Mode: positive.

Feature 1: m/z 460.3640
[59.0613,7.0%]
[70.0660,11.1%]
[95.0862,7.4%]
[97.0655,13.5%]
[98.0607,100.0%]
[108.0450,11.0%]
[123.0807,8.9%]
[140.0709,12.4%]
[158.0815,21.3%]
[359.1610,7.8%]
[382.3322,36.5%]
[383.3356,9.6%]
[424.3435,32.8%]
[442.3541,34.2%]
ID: Small ions: 158.0815 C7H12NO3+, 140.0709 C7H10NO2+, 123.0807 C8H11O+, 108.0450 C6H6NO+. Retention 42.5 min.

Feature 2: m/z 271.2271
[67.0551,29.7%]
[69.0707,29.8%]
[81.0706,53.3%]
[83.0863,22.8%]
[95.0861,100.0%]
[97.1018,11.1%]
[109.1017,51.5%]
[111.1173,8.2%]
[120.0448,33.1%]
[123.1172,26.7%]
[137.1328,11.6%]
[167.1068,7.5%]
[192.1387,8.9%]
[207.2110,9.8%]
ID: Small ions: 137.1328 C10H17+, 123.1172 C9H15+, 111.1173 C8H15+, 109.1017 C8H13+, 97.1018 C7H13+, 95.0861 C7H11+. Retention 42.6 min.

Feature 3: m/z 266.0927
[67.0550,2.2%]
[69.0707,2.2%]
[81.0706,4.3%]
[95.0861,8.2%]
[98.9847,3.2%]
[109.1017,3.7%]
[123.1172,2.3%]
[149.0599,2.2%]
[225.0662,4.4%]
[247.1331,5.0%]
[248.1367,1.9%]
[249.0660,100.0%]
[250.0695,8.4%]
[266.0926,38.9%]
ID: Small ions: 95.0861 C7H11+. Retention 42.7 min.

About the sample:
Organism: Aspergillus terreus
Mass spectrometer: Q Exactive
Study: FAC-MS A terreus
Accession: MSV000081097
